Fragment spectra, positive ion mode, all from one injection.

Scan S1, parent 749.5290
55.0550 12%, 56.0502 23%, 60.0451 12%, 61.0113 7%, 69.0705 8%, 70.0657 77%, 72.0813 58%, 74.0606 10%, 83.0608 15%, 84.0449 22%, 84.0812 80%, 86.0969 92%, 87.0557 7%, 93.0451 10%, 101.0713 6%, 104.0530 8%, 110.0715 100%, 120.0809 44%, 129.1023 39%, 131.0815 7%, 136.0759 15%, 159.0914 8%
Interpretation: Fragments with one fitting formula: 159.0914 C10H11N2+, 131.0815 C5H11N2O2+, 120.0809 C8H10N+, 110.0715 C5H8N3+, 101.0713 C4H9N2O+, 93.0451 C5H5N2+, 87.0557 C3H7N2O+, 86.0969 C5H12N+, 84.0812 C5H10N+, 84.0449 C4H6NO+, 83.0608 C4H7N2+, 74.0606 C3H8NO+, 72.0813 C4H10N+, 70.0657 C4H8N+, 69.0705 C5H9+, 60.0451 C2H6NO+, 56.0502 C3H6N+, 55.0550 C4H7+. Commonly read as 120.0809 (phenylalanine immonium), 110.0715 (histidine immonium), 84.0812 (lysine or pipecolate immonium), though other structures fit. Eluted at 2.7 min.

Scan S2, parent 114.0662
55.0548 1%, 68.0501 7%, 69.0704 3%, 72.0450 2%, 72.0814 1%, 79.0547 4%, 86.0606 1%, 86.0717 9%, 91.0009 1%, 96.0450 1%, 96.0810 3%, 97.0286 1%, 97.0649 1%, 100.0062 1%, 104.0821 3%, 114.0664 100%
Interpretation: [M+H]+ of C4H7N3O; a weak lead is Creatinine, CN1CC(=O)NC1=N or something close to it. Eluted at 2.7 min.

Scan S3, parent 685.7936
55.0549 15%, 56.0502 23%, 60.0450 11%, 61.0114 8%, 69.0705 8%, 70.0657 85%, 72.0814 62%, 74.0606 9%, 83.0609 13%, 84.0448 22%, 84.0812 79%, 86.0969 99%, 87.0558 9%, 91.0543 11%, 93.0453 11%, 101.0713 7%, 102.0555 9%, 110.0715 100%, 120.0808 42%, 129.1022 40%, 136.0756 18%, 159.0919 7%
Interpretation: Fragments with one fitting formula: 159.0919 C10H11N2+, 120.0808 C8H10N+, 110.0715 C5H8N3+, 102.0555 C4H8NO2+, 101.0713 C4H9N2O+, 93.0453 C5H5N2+, 91.0543 C7H7+, 87.0558 C3H7N2O+, 86.0969 C5H12N+, 84.0812 C5H10N+, 84.0448 C4H6NO+, 83.0609 C4H7N2+, 74.0606 C3H8NO+, 72.0814 C4H10N+, 70.0657 C4H8N+, 69.0705 C5H9+, 60.0450 C2H6NO+, 56.0502 C3H6N+, 55.0549 C4H7+. Commonly read as 120.0808 (phenylalanine immonium), 110.0715 (histidine immonium), 84.0812 (lysine or pipecolate immonium), though other structures fit. Eluted at 2.7 min.

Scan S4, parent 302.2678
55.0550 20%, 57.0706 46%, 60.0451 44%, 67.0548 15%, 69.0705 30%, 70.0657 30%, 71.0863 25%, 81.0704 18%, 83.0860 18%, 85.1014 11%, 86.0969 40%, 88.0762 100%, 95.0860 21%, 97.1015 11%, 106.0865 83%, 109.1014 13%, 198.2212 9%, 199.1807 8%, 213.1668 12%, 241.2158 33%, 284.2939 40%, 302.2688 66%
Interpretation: Ion C17H36NO3+, likely [M+H]+ of C17H35NO3; structure open. Class: Fatty Acyls. A better scan would help confirm this. Estimated probability 0.87. Eluted at 2.9 min.
Candidates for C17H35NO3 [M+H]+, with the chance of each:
  N,N-bis(2-hydroxyethyl)tridecanamide, CCCCCCCCCCCCC(=O)N(CCO)CCO 0.27
  not listed 0.73
Peaks:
  55.0550: C4H7+
  57.0706: C4H9+
  60.0451: C2H6NO+
  67.0548: C5H7+
  69.0705: C5H9+
  70.0657: C4H8N+
  71.0863: C5H11+
  81.0704: C6H9+
  83.0860: C6H11+
  85.1014: C6H13+
  86.0969: C5H12N+
  88.0762: C4H10NO+
  95.0860: C7H11+
  97.1015: C7H13+
  106.0865: C4H12NO2+
  109.1014: C8H13+
  198.2212: C13H28N+
  241.2158: C15H29O2+ (C2H7NO lost)
  302.2688: C17H36NO3+ precursor

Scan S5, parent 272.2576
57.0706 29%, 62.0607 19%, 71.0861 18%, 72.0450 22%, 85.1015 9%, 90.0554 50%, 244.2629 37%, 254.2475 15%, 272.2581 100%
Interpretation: Ion C16H34NO2+, likely [M+H]+ of C16H33NO2; structure open. Estimated probability 0.88. Eluted at 3.0 min.
Peaks:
  57.0706: C4H9+
  62.0607: C2H8NO+
  71.0861: C5H11+
  72.0450: C3H6NO+
  85.1015: C6H13+
  90.0554: C3H8NO2+
  254.2475: C16H32NO+ (H2O lost)
  272.2581: C16H34NO2+ precursor

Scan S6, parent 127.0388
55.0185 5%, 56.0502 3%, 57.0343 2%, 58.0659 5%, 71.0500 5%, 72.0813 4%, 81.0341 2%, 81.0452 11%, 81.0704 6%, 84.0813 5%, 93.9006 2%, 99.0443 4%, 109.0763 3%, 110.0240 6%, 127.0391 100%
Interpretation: Losses from the precursor: CO to 99.0443, CH2O2 to 81.0341. Fragments with one fitting formula: 99.0443 C5H7O2+, 81.0452 C4H5N2+, 81.0341 C5H5O+, 71.0500 C4H7O+, 57.0343 C3H5O+, 55.0185 C3H3O+. Eluted at 3.6 min.

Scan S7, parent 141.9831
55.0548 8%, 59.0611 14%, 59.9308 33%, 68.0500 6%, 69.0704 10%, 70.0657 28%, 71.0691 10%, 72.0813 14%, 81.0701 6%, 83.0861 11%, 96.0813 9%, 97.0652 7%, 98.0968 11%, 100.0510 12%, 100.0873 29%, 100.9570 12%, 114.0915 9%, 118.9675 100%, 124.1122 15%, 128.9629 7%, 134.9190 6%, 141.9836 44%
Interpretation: Unassigned. Eluted at 3.7 min.

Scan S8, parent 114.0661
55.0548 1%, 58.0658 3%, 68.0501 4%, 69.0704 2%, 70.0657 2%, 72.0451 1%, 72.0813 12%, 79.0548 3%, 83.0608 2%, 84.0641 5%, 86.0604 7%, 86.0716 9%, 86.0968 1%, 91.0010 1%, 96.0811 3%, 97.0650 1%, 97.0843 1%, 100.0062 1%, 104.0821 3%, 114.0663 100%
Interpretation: Composition C4H8N3O+; not identified further. A better scan would help confirm this. Eluted at 3.7 min.

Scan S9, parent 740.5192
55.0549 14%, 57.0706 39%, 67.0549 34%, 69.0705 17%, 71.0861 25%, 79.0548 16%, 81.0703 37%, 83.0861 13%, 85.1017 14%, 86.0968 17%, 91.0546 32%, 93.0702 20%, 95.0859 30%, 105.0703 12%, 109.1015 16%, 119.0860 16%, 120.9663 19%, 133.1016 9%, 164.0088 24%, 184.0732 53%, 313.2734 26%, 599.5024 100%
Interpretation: Composition C41H75NO8P+; not identified further. Class: Glycerophospholipids. A better scan would help confirm this. Estimated probability 0.95. Eluted at 4.0 min.
Peaks:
  55.0549: C4H7+
  57.0706: C4H9+
  67.0549: C5H7+
  69.0705: C5H9+
  71.0861: C5H11+
  79.0548: C6H7+
  81.0703: C6H9+
  83.0861: C6H11+
  85.1017: C6H13+
  86.0968: C5H12N+
  91.0546: C7H7+
  93.0702: C7H9+
  95.0859: C7H11+
  105.0703: C8H9+
  109.1015: C8H13+
  119.0860: C9H11+
  133.1016: C10H13+
  184.0732: C5H15NO4P+
  313.2734: C19H37O3+
  599.5024: C39H67O4+

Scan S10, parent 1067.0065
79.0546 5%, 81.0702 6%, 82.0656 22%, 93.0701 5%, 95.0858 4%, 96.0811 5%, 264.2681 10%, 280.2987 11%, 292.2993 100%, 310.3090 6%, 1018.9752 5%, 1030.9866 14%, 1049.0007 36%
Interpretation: Ion C70H132NO5+, likely [M+H]+ of C70H131NO5; structure open. Class: Fatty Acyls. Estimated probability 0.97. Eluted at 4.1 min.
Candidates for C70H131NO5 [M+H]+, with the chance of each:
  CCCCCCCCC=CCCCCCCCCCC(=O)OCCCCCCCCCCCC=CCC=CCCCCCCCCCCCCCC(=O)NC(CO)C(O)C=CCCCCCCCCCCCCCCC 0.09
  CCCCCCCCC=CCCCCCCCCCCCC(=O)OCCCCCCCCCCCC=CCC=CCCCCCCCCCCCC(=O)NC(CO)C(O)C=CCCCCCCCCCCCCCCC 0.07
  CCCCCC=CCC=CCCCCCCCC(=O)OCCCCCCCCCCCCCCC=CCCCCCCCCCCCCCCCC(=O)NC(CO)C(O)C=CCCCCCCCCCCCCCCC 0.06
  not listed 0.78
Peaks:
  79.0546: C6H7+
  81.0702: C6H9+
  82.0656: C5H8N+
  93.0701: C7H9+
  95.0858: C7H11+
  96.0811: C6H10N+
  264.2681: C18H34N+
  292.2993: C20H38N+
  1030.9866: C70H128NO3+ (2 H2O lost)
  1049.0007: C70H130NO4+ (H2O lost)

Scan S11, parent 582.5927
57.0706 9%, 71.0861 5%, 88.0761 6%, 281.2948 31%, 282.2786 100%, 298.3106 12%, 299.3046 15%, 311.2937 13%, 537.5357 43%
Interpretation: Best ion formula, uncertain: C36H76N3O2+. Estimated probability 0.58. Eluted at 4.2 min.
Candidates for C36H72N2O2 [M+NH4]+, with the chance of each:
  N-[2-(hexadecanoylamino)ethyl]octadecanamide, CCCCCCCCCCCCCCCCCC(=O)NCCNC(=O)CCCCCCCCCCCCCCC 0.16
  not listed 0.84
Peaks:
  57.0706: C4H9+
  71.0861: C5H11+
  88.0761: C4H10NO+
  281.2948: C18H37N2+
  282.2786: C18H36NO+
  298.3106: C19H40NO+
  537.5357: C34H69N2O2+ (C2H7N lost)

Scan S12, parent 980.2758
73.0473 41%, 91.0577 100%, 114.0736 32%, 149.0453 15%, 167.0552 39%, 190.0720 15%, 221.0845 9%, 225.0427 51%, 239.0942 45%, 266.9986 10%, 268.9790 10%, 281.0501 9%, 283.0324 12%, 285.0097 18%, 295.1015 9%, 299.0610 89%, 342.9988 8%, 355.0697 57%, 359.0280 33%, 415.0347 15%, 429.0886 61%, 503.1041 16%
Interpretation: Likely siloxane background ion. Estimated probability 0.95. Eluted at 5.0 min.

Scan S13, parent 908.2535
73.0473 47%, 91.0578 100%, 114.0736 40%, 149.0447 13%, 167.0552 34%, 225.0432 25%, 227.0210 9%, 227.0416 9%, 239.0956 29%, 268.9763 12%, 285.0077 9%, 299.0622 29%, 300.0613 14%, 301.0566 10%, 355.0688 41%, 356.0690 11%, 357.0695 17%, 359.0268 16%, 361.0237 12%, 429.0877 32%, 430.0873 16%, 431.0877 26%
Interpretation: Likely siloxane background ion. Estimated probability 0.95. Eluted at 5.1 min.

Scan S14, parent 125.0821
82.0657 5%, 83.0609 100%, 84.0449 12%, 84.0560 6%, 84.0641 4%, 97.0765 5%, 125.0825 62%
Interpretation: Tentative formulas, best first: C5H9N4+ 0.51. The first would be C5H8N4 as [M+H]+. If C5H9N4+: peaks explained: 84.0560 C3H6N3+, 83.0609 C4H7N2+. Eluted at 5.3 min.

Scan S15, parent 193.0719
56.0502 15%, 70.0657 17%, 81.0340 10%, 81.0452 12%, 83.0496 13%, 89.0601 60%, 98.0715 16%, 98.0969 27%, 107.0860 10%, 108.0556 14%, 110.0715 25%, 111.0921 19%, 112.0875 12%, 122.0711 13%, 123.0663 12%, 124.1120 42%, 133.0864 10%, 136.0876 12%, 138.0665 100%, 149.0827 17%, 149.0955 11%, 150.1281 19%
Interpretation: Best ion formula, uncertain: C8H9N4O2+. The call may need more than this one scan. Eluted at 5.4 min.

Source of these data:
Acquired on: Q Exactive Plus
Preparation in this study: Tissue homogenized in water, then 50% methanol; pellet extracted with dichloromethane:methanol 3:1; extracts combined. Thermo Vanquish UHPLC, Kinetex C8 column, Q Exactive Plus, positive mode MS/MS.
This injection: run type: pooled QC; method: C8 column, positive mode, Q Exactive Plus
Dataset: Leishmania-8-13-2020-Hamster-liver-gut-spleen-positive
